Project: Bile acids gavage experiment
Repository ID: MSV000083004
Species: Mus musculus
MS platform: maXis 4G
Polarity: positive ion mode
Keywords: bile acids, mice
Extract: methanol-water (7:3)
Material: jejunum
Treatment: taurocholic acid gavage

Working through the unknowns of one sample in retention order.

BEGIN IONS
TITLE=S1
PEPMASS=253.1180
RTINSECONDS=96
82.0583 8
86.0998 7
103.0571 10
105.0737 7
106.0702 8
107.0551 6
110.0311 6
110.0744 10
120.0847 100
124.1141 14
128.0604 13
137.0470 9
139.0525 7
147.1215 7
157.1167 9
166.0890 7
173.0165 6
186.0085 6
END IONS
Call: Ion formula probably C12H17N2O4+. This scan alone may not settle the call. Much of the strong signal is not assigned to this ion.

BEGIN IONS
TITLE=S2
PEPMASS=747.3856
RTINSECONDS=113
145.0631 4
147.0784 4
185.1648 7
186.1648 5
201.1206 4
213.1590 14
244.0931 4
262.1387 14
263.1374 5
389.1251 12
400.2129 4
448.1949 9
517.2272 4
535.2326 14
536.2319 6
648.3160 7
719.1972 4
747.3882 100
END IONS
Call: Ion C31H55N8O13+, likely [M+H]+ of C31H54N8O13; structure open. This scan alone may not settle the call. Estimated probability 0.72.
Peak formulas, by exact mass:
  m/z 145.0631 C8H7N3+•
  m/z 147.0784 C8H9N3+•
  m/z 185.1648 C10H21N2O+
  m/z 244.0931 C9H14N3O5+
  m/z 263.1374 C10H15N8O+
  m/z 535.2326 C15H35N8O13+
  m/z 536.2319 C19H34N7O11+
  m/z 747.3882 precursor
Candidates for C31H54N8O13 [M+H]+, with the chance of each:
  CC(C)CC(NC(=O)C(N)C(C)C)C(=O)NC(CO)C(=O)NCC(=O)NC(CCC(=O)O)C(=O)NC(CC(=O)O)C(=O)NC(CCCCN)C(=O)O 0.28
  CCC(C)C(NC(=O)C(N)C(C)C)C(=O)NC(CO)C(=O)NCC(=O)NC(CCC(=O)O)C(=O)NC(CC(=O)O)C(=O)NC(CCCCN)C(=O)O (in silico) 0.06
  CC(C)CC(NC(=O)C(N)C(C)C)C(=O)NC(CO)C(=O)NC(C)C(=O)NC(CC(=O)O)C(=O)NC(CC(=O)O)C(=O)NC(CCCCN)C(=O)O 0.03
  something else 0.63

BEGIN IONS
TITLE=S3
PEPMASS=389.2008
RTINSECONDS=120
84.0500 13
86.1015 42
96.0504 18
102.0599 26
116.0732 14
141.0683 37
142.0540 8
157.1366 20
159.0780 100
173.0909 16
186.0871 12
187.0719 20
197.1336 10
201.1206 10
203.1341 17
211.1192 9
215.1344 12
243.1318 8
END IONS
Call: Ion formula probably C16H29N4O7+. This scan alone may not settle the call. Much of the strong signal is not assigned to this ion.

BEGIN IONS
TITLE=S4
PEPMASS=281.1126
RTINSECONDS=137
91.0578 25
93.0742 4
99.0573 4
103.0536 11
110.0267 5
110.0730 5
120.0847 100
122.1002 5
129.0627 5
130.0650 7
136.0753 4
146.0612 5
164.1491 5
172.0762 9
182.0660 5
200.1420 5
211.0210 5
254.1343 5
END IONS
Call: Ion formula C13H17N2O5+; adduct and structure open. This scan alone may not settle the call. Much of the strong signal is not assigned to this ion.

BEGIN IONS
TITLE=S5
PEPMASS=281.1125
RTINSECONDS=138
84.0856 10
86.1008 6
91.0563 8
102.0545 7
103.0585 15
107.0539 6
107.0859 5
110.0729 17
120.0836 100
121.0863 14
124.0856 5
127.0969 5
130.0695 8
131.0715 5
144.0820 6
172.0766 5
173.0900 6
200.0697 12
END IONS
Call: Ion formula probably C13H17N2O5+. Much of the strong signal is not assigned to this ion.

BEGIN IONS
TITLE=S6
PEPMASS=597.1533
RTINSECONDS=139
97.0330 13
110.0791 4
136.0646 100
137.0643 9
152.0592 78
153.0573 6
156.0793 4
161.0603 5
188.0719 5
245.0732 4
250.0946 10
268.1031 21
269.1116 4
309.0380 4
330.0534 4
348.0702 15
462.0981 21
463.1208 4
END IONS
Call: Tentatively Nc1ncnc2c1ncn2C1OC(COP(=O)(O)OC2C(CO)OC(n3cnc4c(N)ncnc43)C2O)C(O)C1O or a related isomer (C20H25N10O10P, [M+H]+). Class: Purine nucleotides. Estimated probability 0.52.
Peak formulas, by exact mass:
  m/z 156.0793 C4H15NO3P+
  m/z 161.0603 C10H9O2+
  m/z 188.0719 C11H10NO2+
Candidates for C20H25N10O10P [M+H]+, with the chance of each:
  Nc1ncnc2c1ncn2C1OC(COP(=O)(O)OC2C(CO)OC(n3cnc4c(N)ncnc43)C2O)C(O)C1O 0.31
  Nc1ncnc2c1ncn2C1OC(COP(=O)(O)OC2C(O)C(CO)OC2n2cnc3c(N)ncnc32)C(O)C1O 0.10
  Nc1ncnc2c1ncn2C1OC(COP(=O)(O)OCC2OC(n3cnc4c(N)ncnc43)C(O)C2O)C(O)C1O 0.04
  COC1OC(n2cnc3c(N)ncnc32)C(O)C1OP(=O)(O)OCC1OC(n2cnc3c(N)ncnc32)C(O)C1O 0.04
  something else 0.51

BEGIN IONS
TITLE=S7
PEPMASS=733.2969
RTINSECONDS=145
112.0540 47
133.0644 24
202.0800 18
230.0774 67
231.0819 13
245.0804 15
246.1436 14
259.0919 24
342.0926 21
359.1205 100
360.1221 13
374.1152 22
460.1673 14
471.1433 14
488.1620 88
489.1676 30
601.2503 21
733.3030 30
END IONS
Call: Ion formula probably C28H45N8O15+. Estimated probability 0.52.
Peak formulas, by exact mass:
  m/z 133.0644 C9H9O+
  m/z 230.0774 C8H12N3O5+
  m/z 245.0804 C14H13O4+
  m/z 471.1433 C12H23N8O12+
  m/z 733.3030 precursor

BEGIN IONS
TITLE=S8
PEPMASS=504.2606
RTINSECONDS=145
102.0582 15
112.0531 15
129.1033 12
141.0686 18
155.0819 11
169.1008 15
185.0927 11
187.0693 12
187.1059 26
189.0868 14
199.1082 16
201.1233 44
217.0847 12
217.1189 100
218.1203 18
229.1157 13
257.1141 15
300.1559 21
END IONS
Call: Ion formula probably C21H38N5O9+. The call may need more than this one scan. Estimated probability 0.53.
Peak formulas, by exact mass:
  m/z 129.1033 C6H13N2O+
  m/z 155.0819 C7H11N2O2+
  m/z 169.1008 C13H13+
  m/z 185.0927 C8H13N2O3+
  m/z 189.0868 C7H13N2O4+
  m/z 199.1082 C9H15N2O3+
  m/z 201.1233 C9H17N2O3+
  m/z 217.0847 C11H11N3O2+•
  m/z 217.1189 C9H17N2O4+
  m/z 229.1157 C5H17N4O6+
  m/z 257.1141 C11H17N2O5+
  m/z 300.1559 C13H22N3O5+

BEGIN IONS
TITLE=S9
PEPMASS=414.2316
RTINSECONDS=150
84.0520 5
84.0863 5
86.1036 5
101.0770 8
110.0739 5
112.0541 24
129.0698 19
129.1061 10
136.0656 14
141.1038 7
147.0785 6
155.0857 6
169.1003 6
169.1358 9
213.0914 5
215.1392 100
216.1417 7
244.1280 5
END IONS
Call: Ion C18H32N5O6+, likely [M+H]+ of C18H31N5O6; structure open. This scan alone may not settle the call. Estimated probability 0.73.
Peak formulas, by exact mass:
  m/z 129.0698 C10H9+
  m/z 155.0857 C12H11+
  m/z 213.0914 C14H13O2+
  m/z 215.1392 C10H19N2O3+
Candidates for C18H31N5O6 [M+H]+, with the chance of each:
  CC(NC(=O)C(N)CCC(N)=O)C(=O)N1CCCC1C(=O)NC(C(=O)O)C(C)C (in silico) 0.06
  CC(N)C(=O)NC(CCC(N)=O)C(=O)N1CCCC1C(=O)NC(C(=O)O)C(C)C (in silico) 0.04
  something else 0.90

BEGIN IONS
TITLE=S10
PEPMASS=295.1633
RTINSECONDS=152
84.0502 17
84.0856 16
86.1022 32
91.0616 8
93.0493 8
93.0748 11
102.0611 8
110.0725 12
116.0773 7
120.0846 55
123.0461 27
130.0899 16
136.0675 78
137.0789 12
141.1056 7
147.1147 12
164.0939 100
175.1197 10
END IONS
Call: Ion formula probably C15H23N2O4+. Much of the strong signal is not assigned to this ion.

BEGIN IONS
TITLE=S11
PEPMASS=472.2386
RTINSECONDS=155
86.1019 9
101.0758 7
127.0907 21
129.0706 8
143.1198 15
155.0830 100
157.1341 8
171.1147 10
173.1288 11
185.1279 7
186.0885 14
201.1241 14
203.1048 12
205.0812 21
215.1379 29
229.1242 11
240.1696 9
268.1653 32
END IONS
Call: By mass alone: 173.1288 C8H17N2O2+, 157.1341 C8H17N2O+, 129.0706 C10H9+.

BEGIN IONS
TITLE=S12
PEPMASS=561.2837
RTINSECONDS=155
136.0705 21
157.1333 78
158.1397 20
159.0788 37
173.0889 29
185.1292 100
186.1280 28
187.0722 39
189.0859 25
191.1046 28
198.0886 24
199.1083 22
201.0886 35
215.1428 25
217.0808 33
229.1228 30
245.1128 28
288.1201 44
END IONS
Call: By mass alone: 158.1397 C6H16N5+.

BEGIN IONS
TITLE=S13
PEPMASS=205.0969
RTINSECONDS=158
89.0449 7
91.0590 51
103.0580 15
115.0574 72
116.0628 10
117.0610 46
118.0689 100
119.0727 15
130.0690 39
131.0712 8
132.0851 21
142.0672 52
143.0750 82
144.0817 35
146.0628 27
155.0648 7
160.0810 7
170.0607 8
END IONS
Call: Ion formula probably C11H13N2O2+. This scan alone may not settle the call. Much of the strong signal is not assigned to this ion.

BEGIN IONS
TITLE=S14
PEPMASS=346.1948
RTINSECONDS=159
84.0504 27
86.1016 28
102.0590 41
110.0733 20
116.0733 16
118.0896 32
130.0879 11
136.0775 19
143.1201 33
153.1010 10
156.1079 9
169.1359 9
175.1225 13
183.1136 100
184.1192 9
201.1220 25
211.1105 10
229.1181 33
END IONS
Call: Ion C15H28N3O6+, likely [M+H]+ of C15H27N3O6; structure open. Much of the strong signal is not assigned to this ion.

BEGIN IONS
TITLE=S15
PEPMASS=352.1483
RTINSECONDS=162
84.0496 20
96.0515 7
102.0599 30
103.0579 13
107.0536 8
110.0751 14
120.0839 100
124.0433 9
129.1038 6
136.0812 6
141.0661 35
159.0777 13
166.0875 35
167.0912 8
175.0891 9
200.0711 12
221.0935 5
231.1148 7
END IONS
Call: Ion formula C16H22N3O6+; adduct and structure open. This scan alone may not settle the call. Much of the strong signal is not assigned to this ion.

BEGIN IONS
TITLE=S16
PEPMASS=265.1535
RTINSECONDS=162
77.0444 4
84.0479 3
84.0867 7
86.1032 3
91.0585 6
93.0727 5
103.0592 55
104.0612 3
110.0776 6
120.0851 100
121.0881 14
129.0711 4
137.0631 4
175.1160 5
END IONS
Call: Ion formula C14H21N2O3+; adduct and structure open. This scan alone may not settle the call. Much of the strong signal is not assigned to this ion.

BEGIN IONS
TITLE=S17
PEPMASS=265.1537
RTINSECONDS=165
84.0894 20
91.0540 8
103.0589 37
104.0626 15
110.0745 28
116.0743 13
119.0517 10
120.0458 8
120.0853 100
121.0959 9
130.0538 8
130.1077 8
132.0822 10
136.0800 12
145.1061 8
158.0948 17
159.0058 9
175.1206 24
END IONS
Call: Ion formula probably C14H21N2O3+. Much of the strong signal is not assigned to this ion.

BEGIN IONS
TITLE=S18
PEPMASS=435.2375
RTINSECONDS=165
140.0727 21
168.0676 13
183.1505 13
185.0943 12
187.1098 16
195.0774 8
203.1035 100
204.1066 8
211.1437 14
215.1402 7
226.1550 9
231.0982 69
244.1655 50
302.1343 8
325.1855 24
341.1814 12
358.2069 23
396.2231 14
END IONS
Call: Likely magnesium adduct ion: MgC15H38N3O8Na+. Estimated probability 0.59.

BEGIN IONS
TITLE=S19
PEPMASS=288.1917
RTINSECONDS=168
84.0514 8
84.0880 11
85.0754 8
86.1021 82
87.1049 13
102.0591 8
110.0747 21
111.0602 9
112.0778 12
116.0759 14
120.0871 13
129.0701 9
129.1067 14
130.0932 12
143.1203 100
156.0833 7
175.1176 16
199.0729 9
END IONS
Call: By mass alone: 85.0754 C4H9N2+.

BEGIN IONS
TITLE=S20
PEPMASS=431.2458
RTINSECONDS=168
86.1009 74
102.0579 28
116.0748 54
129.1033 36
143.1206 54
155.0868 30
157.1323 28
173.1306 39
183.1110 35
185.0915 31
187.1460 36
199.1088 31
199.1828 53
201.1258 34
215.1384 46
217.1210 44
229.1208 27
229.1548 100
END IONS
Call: No annotation.

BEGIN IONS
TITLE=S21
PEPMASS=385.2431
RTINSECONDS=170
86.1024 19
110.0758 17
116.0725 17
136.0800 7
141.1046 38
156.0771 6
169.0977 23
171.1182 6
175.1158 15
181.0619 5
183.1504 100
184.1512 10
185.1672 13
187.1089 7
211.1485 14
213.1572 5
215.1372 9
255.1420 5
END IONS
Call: By mass alone: 169.0977 C8H13N2O2+, 156.0771 C6H10N3O2+.

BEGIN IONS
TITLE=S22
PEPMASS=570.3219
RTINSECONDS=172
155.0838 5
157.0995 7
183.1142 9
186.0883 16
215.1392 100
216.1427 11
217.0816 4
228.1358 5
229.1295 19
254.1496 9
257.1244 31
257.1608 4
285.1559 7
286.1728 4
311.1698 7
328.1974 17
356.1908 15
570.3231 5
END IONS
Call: Ion C25H44N7O8+, likely [M+H]+ of C25H43N7O8; structure open. Class: Polypeptides. Estimated probability 0.74.
Peak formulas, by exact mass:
  m/z 186.0883 C7H12N3O3+
  m/z 215.1392 C10H19N2O3+
  m/z 229.1295 C9H17N4O3+
  m/z 254.1496 C12H20N3O3+
  m/z 286.1728 C8H24N5O6+
  m/z 311.1698 C13H27O8+
  m/z 570.3231 precursor

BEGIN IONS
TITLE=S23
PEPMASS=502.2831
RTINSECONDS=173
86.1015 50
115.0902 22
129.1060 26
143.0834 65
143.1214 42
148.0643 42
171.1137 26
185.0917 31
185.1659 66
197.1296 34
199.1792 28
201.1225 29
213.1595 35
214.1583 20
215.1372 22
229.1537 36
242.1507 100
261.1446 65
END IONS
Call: Unassigned.

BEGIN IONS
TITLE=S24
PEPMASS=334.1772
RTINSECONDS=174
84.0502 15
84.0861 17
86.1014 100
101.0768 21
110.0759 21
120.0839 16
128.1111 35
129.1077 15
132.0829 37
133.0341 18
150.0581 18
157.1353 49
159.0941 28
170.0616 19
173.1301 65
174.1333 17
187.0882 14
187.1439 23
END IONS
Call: Ion formula probably C14H28N3O4S+. This scan alone may not settle the call. Much of the strong signal is not assigned to this ion.

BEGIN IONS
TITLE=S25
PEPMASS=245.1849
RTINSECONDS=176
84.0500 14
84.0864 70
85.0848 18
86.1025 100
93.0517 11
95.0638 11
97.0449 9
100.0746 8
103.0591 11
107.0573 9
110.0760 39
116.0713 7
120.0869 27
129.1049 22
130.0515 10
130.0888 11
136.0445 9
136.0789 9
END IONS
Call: Ion formula C12H25N2O3+; adduct and structure open. This scan alone may not settle the call. Much of the strong signal is not assigned to this ion.
